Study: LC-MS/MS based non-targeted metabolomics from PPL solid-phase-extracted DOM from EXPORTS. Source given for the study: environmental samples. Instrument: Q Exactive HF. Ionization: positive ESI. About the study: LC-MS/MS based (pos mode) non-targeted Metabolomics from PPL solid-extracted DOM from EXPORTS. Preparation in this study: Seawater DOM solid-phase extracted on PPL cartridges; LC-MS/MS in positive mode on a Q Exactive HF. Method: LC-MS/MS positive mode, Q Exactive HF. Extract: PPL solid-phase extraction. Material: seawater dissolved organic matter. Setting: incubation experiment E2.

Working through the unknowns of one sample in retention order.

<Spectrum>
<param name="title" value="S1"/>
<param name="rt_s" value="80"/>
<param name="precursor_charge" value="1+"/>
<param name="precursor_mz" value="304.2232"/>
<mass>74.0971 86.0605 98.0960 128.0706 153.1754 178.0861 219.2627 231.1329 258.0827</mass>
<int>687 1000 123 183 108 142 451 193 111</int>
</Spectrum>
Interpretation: By mass alone: 128.0706 C6H10NO2+, 86.0605 C4H8NO+, 74.0971 C4H12N+.

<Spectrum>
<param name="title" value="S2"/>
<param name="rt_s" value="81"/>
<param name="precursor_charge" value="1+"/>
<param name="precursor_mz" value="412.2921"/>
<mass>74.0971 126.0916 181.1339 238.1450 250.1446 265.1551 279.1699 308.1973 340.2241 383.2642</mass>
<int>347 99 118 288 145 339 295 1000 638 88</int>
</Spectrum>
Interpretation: By mass alone: 126.0916 C7H12NO+, 74.0971 C4H12N+.

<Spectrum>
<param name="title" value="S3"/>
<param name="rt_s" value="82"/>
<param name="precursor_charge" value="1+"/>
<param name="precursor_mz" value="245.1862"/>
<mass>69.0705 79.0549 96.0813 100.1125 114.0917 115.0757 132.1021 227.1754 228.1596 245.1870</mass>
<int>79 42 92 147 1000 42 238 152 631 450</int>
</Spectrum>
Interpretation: [M+H]+ of C12H24N2O3, probably N-(6-aminohexanoyl)-6-aminohexanoic acid, NCCCCCC(=O)NCCCCCC(=O)O. Likely class: Fatty Acyls. (p = 0.74).
Peaks: 69.0705 = C5H9+ loss of C7H16N2O3; 79.0549 = C6H7+ loss of C6H18N2O3; 96.0813 = C6H10N+ loss of C6H15NO3; 100.1125 = C6H14N+ loss of C6H11NO3; 114.0917 = C6H12NO+ loss of C6H13NO2; 115.0757 = C6H11O2+ loss of C6H14N2O; 132.1021 = C6H14NO2+ loss of C6H11NO; 227.1754 = C12H23N2O2+ loss of H2O; 228.1596 = C12H22NO3+ loss of NH3; 245.1870 = C12H25N2O3+ precursor
Ranked candidates for C12H24N2O3 [M+H]+: N-(6-aminohexanoyl)-6-aminohexanoic acid, NCCCCCC(=O)NCCCCCC(=O)O: 0.74; none of these: 0.26

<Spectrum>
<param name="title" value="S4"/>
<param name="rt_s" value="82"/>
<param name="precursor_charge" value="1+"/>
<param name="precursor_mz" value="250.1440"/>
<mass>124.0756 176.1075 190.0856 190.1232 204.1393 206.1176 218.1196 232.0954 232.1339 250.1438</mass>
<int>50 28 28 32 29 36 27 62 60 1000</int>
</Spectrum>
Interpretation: The ion is C14H20NO3+. (p = 0.98).
Peaks: 124.0756 = C7H10NO+ loss of C7H10O2; 176.1075 = C11H14NO+ loss of C3H6O2; 190.1232 = C12H16NO+ loss of C2H4O2; 204.1393 = C13H18NO+ loss of CH2O2; 206.1176 = C12H16NO2+ loss of C2H4O; 232.1339 = C14H18NO2+ loss of H2O; 250.1438 = C14H20NO3+ precursor

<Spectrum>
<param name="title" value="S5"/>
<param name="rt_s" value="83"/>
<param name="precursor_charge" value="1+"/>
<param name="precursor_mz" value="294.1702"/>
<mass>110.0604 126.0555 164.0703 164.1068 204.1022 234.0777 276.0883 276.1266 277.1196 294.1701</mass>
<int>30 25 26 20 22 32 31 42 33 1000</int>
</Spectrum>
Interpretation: The ion is C16H24NO4+. A better scan would help confirm this. (p = 0.92).
Peaks: 110.0604 = C6H8NO+ loss of C10H16O3; 126.0555 = C6H8NO2+ loss of C10H16O2; 164.0703 = C9H10NO2+ loss of C7H14O2; 164.1068 = C10H14NO+ loss of C6H10O3; 204.1022 = C12H14NO2+ loss of C4H10O2; 294.1701 = C16H24NO4+ precursor

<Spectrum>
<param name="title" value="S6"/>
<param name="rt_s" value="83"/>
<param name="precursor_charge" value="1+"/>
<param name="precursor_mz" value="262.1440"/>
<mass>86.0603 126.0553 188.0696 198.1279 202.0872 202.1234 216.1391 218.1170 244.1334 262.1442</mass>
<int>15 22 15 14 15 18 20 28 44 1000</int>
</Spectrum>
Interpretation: C15H20NO3+; most likely C15H19NO3 as [M+H]+. No structure assigned. (p = 0.71).
Peaks: 86.0603 = C4H8NO+ loss of C11H12O2; 126.0553 = C6H8NO2+ loss of C9H12O; 198.1279 = C14H16N+ loss of CH2O2 + H2O; 202.0872 = C12H12NO2+ loss of C3H8O; 202.1234 = C13H16NO+ loss of C2H4O2; 216.1391 = C14H18NO+ loss of CH2O2; 244.1334 = C15H18NO2+ loss of H2O; 262.1442 = C15H20NO3+ precursor
Ranked candidates for C15H19NO3 [M+H]+: Ximoprofen, CC(C(=O)O)c1ccc(C2CCCC(=NO)C2)cc1: 0.17; none of these: 0.83

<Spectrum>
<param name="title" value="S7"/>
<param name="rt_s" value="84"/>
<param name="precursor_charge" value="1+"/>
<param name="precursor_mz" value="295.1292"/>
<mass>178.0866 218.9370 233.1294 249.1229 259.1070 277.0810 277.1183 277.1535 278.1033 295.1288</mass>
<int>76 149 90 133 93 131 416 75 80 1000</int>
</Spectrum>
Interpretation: Best ion formula, uncertain: C14H19N2O5+. (p = 0.85).
Peaks: 178.0866 = C10H12NO2+ loss of C4H7NO3; 233.1294 = C13H17N2O2+ loss of CH2O3; 277.1183 = C14H17N2O4+ loss of H2O; 278.1033 = C14H16NO5+ loss of NH3; 295.1288 = C14H19N2O5+ precursor

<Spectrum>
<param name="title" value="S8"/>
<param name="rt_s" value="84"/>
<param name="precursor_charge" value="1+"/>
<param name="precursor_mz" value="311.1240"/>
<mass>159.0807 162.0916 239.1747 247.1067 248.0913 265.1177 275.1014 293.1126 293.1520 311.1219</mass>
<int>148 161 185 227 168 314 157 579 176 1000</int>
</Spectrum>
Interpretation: By mass alone: 162.0916 C10H12NO+, 159.0807 C11H11O+.

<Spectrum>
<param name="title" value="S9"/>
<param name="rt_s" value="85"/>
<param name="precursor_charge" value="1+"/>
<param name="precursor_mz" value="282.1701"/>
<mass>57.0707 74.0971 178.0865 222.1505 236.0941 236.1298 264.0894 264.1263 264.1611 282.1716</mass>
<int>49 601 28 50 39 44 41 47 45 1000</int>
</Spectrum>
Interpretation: C15H24NO4+; most likely C15H23NO4 as [M+H]+. No structure assigned. (p = 0.78).
Peaks: 57.0707 = C4H9+; 74.0971 = C4H12N+; 178.0865 = C10H12NO2+ loss of C5H12O2; 222.1505 = C13H20NO2+ loss of C2H4O2; 236.1298 = C13H18NO3+ loss of C2H6O; 264.1611 = C15H22NO3+ loss of H2O; 282.1716 = C15H24NO4+ precursor

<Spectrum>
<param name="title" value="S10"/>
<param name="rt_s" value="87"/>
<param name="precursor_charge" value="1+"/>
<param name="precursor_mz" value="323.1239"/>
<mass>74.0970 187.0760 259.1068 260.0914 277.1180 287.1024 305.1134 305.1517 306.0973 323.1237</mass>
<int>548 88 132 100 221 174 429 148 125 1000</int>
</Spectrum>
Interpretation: Best ion formula, uncertain: C15H19N2O6+. (p = 0.55).
Peaks: 74.0970 = C4H12N+; 187.0760 = C12H11O2+ loss of C3H8N2O4; 259.1068 = C11H17NO6+•; 305.1134 = C15H17N2O5+ loss of H2O; 306.0973 = C15H16NO6+ loss of NH3; 323.1237 = C15H19N2O6+ precursor

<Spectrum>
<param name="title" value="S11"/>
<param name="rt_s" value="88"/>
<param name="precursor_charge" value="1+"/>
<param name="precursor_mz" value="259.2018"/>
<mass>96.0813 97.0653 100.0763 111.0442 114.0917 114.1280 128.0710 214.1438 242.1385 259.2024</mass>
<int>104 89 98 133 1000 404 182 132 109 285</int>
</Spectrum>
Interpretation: C13H27N2O3+; most likely C13H26N2O3 as [M+H]+. No structure assigned. (p = 0.82).
Peaks: 96.0813 = C6H10N+ loss of C7H17NO3; 97.0653 = C6H9O+ loss of C7H18N2O2; 100.0763 = C5H10NO+ loss of C8H17NO2; 111.0442 = C6H7O2+ loss of C7H20N2O; 114.0917 = C6H12NO+ loss of C7H15NO2; 114.1280 = C7H16N+ loss of C6H11NO3; 128.0710 = C6H10NO2+ loss of C7H17NO; 214.1438 = C11H20NO3+ loss of C2H7N; 259.2024 = C13H27N2O3+ precursor

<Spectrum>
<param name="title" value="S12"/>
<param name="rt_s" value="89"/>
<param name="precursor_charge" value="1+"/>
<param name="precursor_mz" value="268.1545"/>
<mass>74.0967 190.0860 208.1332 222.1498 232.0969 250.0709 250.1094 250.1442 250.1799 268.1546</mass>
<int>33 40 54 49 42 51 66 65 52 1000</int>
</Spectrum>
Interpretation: Best ion formula, uncertain: C14H22NO4+. (p = 0.84).
Peaks: 74.0967 = C4H12N+ loss of C10H10O4; 190.0860 = C11H12NO2+ loss of C3H10O2; 208.1332 = C12H18NO2+ loss of C2H4O2; 222.1498 = C13H20NO2+ loss of CH2O2; 250.1442 = C14H20NO3+ loss of H2O; 268.1546 = C14H22NO4+ precursor

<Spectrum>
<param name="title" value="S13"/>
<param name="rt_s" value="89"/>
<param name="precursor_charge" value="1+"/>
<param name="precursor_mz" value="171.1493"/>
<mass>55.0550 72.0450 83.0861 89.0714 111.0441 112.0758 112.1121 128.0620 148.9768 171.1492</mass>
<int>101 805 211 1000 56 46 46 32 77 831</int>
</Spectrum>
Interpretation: C9H19N2O+; most likely C9H18N2O as [M+H]+. No structure assigned. (p = 0.89).
Peaks: 55.0550 = C4H7+ loss of C5H12N2O; 72.0450 = C3H6NO+ loss of C6H13N; 83.0861 = C6H11+ loss of C3H8N2O; 89.0714 = C3H9N2O+ loss of C6H10; 112.0758 = C6H10NO+ loss of C3H9N; 112.1121 = C7H14N+ loss of C2H5NO; 171.1492 = C9H19N2O+ precursor
Ranked candidates for C9H18N2O [M+H]+: 3-Cyclohexyl-1,1-dimethylurea, CN(C)C(=O)NC1CCCCC1: 0.14; none of these: 0.86

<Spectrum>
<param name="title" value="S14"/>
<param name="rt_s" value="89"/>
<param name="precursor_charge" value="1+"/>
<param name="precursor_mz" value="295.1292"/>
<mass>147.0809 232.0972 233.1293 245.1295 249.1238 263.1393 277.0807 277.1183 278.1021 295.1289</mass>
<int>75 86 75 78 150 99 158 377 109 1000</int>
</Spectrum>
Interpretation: C14H19N2O5+; most likely C14H18N2O5 as [M+H]+. No structure assigned. (p = 0.78).
Peaks: 147.0809 = C10H11O+ loss of C4H8N2O4; 232.0972 = C13H14NO3+ loss of CH5NO2; 233.1293 = C13H17N2O2+ loss of CH2O3; 249.1238 = C13H17N2O3+ loss of CH2O2; 277.1183 = C14H17N2O4+ loss of H2O; 295.1289 = C14H19N2O5+ precursor

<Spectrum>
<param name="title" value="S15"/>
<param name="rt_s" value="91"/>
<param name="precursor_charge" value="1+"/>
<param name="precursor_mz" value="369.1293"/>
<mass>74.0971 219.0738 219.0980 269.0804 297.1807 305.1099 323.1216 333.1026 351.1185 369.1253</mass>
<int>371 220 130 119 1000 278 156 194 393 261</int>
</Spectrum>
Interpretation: Best ion formula, uncertain: C16H21N2O8+. This ion alone may not settle the call.

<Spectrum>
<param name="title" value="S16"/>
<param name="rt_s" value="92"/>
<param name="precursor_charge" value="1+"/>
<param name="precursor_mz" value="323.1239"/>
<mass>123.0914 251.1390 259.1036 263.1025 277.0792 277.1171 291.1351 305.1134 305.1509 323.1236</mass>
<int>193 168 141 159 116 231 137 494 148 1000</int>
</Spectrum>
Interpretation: C15H19N2O6+; most likely C15H18N2O6 as [M+H]+. No structure assigned. (p = 0.82).
Peaks: 123.0914 = C7H11N2+; 251.1390 = C13H19N2O3+ loss of C2O3; 263.1025 = C13H15N2O4+ loss of C2H4O2; 305.1134 = C15H17N2O5+ loss of H2O; 323.1236 = C15H19N2O6+ precursor

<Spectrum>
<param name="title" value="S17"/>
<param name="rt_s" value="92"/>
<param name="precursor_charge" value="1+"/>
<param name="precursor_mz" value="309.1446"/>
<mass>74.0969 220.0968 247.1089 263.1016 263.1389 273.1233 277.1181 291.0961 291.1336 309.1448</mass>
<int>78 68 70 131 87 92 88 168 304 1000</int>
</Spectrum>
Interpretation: C15H21N2O5+; most likely C15H20N2O5 as [M+H]+. No structure assigned. (p = 0.79).
Peaks: 74.0969 = C4H12N+; 220.0968 = C12H14NO3+ loss of C3H7NO2; 247.1089 = C13H15N2O3+ loss of C2H6O2; 263.1389 = C14H19N2O3+ loss of CH2O2; 273.1233 = C15H17N2O3+ loss of 2 H2O; 309.1448 = C15H21N2O5+ precursor

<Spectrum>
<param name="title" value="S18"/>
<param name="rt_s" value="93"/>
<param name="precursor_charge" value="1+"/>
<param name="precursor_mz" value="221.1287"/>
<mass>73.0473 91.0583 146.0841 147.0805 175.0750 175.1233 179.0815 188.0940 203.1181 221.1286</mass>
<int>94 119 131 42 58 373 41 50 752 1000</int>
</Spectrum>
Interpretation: C12H17N2O2+; most likely C12H16N2O2 as [M+H]+. No structure assigned. (p = 0.85).
Peaks: 146.0841 = C9H10N2+•; 147.0805 = C10H11O+ loss of C2H6N2O; 175.1233 = C11H15N2+ loss of CH2O2; 179.0815 = C9H11N2O2+ loss of C3H6; 203.1181 = C12H15N2O+ loss of H2O; 221.1286 = C12H17N2O2+ precursor

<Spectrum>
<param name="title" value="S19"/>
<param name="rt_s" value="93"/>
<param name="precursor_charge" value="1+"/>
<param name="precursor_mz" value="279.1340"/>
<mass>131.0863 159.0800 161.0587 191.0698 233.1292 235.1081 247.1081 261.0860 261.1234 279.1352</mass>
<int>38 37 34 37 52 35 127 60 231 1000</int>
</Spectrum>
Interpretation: Best ion formula, uncertain: C14H19N2O4+. (p = 0.76).
Peaks: 131.0863 = C10H11+ loss of C4H8N2O4; 159.0800 = C11H11O+ loss of C3H8N2O3; 233.1292 = C13H17N2O2+ loss of CH2O2; 235.1081 = C12H15N2O3+ loss of C2H4O; 247.1081 = C13H15N2O3+ loss of CH4O; 261.1234 = C14H17N2O3+ loss of H2O; 279.1352 = C14H19N2O4+ precursor

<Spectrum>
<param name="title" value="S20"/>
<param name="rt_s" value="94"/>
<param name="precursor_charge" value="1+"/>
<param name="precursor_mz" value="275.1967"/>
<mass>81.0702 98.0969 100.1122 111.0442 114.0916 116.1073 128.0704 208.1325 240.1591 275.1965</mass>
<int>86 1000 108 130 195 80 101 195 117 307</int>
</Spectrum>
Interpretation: Best ion formula, uncertain: C13H27N2O4+. (p = 0.82).
Peaks: 81.0702 = C6H9+ loss of C7H18N2O4; 98.0969 = C6H12N+ loss of C7H15NO4; 100.1122 = C6H14N+ loss of C7H13NO4; 111.0442 = C6H7O2+ loss of C7H20N2O2; 114.0916 = C6H12NO+ loss of C7H15NO3; 116.1073 = C6H14NO+ loss of C7H13NO3; 128.0704 = C6H10NO2+ loss of C7H17NO2; 275.1965 = C13H27N2O4+ precursor

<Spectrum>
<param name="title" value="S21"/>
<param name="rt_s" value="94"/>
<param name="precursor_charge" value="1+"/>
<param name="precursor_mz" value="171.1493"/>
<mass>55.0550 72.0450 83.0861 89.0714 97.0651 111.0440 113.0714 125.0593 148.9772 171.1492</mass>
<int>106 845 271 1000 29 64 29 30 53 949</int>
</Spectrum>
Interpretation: C9H19N2O+; most likely C9H18N2O as [M+H]+. No structure assigned. (p = 0.89).
Peaks: 55.0550 = C4H7+ loss of C5H12N2O; 72.0450 = C3H6NO+ loss of C6H13N; 83.0861 = C6H11+ loss of C3H8N2O; 89.0714 = C3H9N2O+ loss of C6H10; 171.1492 = C9H19N2O+ precursor
Ranked candidates for C9H18N2O [M+H]+: 3-Cyclohexyl-1,1-dimethylurea, CN(C)C(=O)NC1CCCCC1: 0.14; none of these: 0.86

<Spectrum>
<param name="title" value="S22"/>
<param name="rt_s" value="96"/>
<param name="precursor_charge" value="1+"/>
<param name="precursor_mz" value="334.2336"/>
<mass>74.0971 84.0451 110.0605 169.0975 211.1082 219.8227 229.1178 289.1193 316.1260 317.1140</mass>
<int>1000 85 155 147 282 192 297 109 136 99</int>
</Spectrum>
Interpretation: By mass alone: 110.0605 C6H8NO+, 84.0451 C4H6NO+, 74.0971 C4H12N+. Candidate ion formulas, none certain: C15H32N3O5+ 0.17.

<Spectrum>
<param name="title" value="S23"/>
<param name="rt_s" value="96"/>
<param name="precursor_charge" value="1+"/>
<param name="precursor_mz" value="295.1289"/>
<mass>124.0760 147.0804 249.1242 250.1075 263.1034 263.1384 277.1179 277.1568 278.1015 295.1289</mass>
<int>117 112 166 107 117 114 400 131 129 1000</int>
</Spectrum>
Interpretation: C14H19N2O5+; most likely C14H18N2O5 as [M+H]+. No structure assigned. (p = 0.78).
Peaks: 124.0760 = C7H10NO+ loss of C7H9NO4; 147.0804 = C10H11O+ loss of C4H8N2O4; 249.1242 = C13H17N2O3+ loss of CH2O2; 250.1075 = C13H16NO4+ loss of CH3NO; 263.1034 = C13H15N2O4+ loss of CH4O; 295.1289 = C14H19N2O5+ precursor

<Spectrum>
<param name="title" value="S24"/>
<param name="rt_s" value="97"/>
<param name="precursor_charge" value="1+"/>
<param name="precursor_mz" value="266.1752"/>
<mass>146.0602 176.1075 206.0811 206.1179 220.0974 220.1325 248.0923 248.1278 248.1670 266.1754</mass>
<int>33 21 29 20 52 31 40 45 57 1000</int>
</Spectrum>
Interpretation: C15H24NO3+; most likely C15H23NO3 as [M+H]+. No structure assigned.

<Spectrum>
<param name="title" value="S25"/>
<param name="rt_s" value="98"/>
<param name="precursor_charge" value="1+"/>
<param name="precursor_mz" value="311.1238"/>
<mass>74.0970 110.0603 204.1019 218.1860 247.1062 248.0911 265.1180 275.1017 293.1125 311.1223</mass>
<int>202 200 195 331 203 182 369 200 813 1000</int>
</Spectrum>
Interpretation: Losses from the precursor: CH2O2 to 265.1180. By mass alone: 110.0603 C6H8NO+, 74.0970 C4H12N+.

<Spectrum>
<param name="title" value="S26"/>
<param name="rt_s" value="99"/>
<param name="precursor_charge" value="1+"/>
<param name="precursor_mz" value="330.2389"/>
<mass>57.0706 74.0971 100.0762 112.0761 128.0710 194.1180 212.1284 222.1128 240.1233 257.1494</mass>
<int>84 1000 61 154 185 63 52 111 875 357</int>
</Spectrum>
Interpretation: The ion is C16H32N3O4+. A better scan would help confirm this.

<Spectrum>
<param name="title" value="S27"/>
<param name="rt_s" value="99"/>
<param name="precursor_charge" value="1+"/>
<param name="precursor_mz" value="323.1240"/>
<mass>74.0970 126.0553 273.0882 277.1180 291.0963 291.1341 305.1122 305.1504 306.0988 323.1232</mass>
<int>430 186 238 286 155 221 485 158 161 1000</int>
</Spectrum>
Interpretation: Best ion formula, uncertain: C15H19N2O6+. (p = 0.55).
Peaks: 74.0970 = C4H12N+; 126.0553 = C6H8NO2+ loss of C9H11NO4; 273.0882 = C14H13N2O4+ loss of CH6O2; 306.0988 = C15H16NO6+ loss of NH3; 323.1232 = C15H19N2O6+ precursor

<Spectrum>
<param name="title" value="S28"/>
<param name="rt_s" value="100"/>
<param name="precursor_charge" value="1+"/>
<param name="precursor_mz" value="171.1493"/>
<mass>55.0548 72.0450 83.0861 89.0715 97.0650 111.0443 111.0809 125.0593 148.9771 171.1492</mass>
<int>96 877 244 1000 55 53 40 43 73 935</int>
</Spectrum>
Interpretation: C9H19N2O+; most likely C9H18N2O as [M+H]+. No structure assigned. (p = 0.89).
Peaks: 55.0548 = C4H7+ loss of C5H12N2O; 72.0450 = C3H6NO+ loss of C6H13N; 83.0861 = C6H11+ loss of C3H8N2O; 89.0715 = C3H9N2O+ loss of C6H10; 97.0650 = C6H9O+ loss of C3H10N2; 171.1492 = C9H19N2O+ precursor
Ranked candidates for C9H18N2O [M+H]+: 3-Cyclohexyl-1,1-dimethylurea, CN(C)C(=O)NC1CCCCC1: 0.24; none of these: 0.76

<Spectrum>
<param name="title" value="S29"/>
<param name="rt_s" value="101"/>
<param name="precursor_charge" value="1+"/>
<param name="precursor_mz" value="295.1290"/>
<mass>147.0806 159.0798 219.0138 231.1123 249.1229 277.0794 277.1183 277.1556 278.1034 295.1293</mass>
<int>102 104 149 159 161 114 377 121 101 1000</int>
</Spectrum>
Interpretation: C14H19N2O5+; most likely C14H18N2O5 as [M+H]+. No structure assigned. (p = 0.82).
Peaks: 147.0806 = C10H11O+ loss of C4H8N2O4; 277.1183 = C14H17N2O4+ loss of H2O; 278.1034 = C14H16NO5+ loss of NH3; 295.1293 = C14H19N2O5+ precursor

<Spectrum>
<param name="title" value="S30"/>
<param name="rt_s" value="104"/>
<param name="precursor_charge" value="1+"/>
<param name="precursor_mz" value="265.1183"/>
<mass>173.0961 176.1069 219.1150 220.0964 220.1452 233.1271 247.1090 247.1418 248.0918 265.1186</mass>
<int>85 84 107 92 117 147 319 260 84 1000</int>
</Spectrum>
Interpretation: C13H17N2O4+; most likely C13H16N2O4 as [M+H]+. No structure assigned. (p = 0.71).
Peaks: 173.0961 = C12H13O+ loss of CH4N2O3; 176.1069 = C11H14NO+ loss of C2H3NO3; 247.1090 = C13H15N2O3+ loss of H2O; 248.0918 = C13H14NO4+ loss of NH3; 265.1186 = C13H17N2O4+ precursor
Ranked candidates for C13H16N2O4 [M+H]+: COc1ccc(C2=NNC(=O)CC2CO)cc1OC: 0.20; none of these: 0.80
